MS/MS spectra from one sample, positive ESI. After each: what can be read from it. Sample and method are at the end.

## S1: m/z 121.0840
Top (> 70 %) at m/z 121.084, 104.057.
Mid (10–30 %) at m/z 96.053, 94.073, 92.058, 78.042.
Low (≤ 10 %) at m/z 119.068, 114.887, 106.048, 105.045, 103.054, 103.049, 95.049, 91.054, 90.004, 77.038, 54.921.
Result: The ion is C8H10N+. What was isolated is the M+1 isotope of that ion. Observed at 2.0 min.

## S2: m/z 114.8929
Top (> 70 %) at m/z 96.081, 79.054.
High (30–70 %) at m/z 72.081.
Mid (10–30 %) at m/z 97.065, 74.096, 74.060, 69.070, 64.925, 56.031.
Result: Unknown. Observed at 1.9 min.

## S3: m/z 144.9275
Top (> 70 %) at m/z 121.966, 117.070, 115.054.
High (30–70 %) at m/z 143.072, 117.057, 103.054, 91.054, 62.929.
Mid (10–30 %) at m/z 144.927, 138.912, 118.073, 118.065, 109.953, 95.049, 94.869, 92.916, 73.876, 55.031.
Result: Unassigned. Observed at 2.0 min.

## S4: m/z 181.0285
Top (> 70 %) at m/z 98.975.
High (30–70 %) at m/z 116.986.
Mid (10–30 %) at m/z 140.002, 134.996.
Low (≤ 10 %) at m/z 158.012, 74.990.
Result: Likely calcium adduct ion: CaC6H9N2O2+. Observed at 2.0 min.

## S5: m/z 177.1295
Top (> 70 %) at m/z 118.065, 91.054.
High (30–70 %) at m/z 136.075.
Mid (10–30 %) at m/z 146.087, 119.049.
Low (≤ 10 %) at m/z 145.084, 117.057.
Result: Mass differences fit CH5N to 146.087. Observed at 1.9 min.

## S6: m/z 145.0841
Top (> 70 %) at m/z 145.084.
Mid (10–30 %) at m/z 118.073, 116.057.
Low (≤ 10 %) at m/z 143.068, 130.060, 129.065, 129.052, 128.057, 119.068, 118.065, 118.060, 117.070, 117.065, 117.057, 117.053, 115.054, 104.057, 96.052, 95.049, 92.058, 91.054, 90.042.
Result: The ion is C10H10N+. What was isolated is the M+1 isotope of that ion. Observed at 1.8 min.

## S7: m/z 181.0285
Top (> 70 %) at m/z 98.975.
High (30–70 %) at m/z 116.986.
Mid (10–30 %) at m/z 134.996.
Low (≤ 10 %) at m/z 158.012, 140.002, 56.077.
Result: Likely calcium adduct ion: CaC6H9N2O2+. Observed at 2.2 min.

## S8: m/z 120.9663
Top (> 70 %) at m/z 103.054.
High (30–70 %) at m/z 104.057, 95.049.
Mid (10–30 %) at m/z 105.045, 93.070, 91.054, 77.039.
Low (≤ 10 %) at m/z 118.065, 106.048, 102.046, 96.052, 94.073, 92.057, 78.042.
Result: Unassigned. Observed at 2.0 min.

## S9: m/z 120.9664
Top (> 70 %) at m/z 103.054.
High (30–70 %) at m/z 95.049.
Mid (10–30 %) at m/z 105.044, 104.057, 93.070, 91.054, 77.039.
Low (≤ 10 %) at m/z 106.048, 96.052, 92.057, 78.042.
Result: Unassigned. Observed at 2.2 min.

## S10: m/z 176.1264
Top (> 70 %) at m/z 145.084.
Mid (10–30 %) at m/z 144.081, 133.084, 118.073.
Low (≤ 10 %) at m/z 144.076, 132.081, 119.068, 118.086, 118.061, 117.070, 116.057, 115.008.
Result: Mass differences fit CH5N to 145.084. Small ions: 118.086 C5H12NO2+. Observed at 2.0 min.

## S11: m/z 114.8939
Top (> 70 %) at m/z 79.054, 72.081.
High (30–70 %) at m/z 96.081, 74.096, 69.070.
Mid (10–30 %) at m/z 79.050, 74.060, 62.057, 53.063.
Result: No annotation. Observed at 1.7 min.

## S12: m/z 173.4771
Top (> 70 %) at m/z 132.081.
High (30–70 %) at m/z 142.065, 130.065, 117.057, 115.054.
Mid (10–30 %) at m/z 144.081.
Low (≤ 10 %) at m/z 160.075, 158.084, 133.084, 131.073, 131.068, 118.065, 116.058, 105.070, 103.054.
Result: Unknown. Observed at 1.8 min.

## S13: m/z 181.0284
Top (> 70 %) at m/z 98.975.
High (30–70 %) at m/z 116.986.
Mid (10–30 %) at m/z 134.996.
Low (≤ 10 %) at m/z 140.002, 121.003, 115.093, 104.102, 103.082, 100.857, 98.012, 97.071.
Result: Likely inorganic or metal-containing ion. Observed at 2.1 min.

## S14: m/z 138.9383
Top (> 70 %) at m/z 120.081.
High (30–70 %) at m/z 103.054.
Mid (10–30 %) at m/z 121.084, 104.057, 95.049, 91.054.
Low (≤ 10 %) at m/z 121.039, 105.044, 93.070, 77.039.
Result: No confident match or formula. Observed at 2.1 min.

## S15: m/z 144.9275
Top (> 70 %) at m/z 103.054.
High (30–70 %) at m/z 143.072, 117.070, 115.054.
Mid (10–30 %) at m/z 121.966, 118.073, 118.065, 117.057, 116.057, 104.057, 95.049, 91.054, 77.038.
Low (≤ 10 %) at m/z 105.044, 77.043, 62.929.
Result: No annotation. Observed at 1.9 min.

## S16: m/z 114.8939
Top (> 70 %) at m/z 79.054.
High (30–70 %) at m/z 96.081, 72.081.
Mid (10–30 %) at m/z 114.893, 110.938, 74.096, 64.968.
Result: No confident match or formula. Observed at 2.1 min.

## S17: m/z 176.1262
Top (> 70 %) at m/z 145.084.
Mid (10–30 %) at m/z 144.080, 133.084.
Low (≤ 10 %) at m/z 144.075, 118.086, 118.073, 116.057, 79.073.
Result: Mass differences fit CH5N to 145.084. Small ions: 118.086 C5H12NO2+. Observed at 2.1 min.

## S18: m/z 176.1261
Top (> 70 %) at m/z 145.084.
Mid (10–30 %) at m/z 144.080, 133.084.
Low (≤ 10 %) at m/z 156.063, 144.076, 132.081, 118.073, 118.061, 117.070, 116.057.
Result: Best ion formula, uncertain: C11H15N2+. What was isolated is the M+1 isotope of that ion. Observed at 1.9 min.

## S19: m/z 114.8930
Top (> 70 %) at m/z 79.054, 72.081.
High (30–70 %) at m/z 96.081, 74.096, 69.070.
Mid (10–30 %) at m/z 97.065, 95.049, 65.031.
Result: No confident match or formula. Observed at 2.0 min.

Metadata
Mass spectrometer: Thermo Fusion
Method: positive ion mode
Material: metabolite standards
Run type: standard
Data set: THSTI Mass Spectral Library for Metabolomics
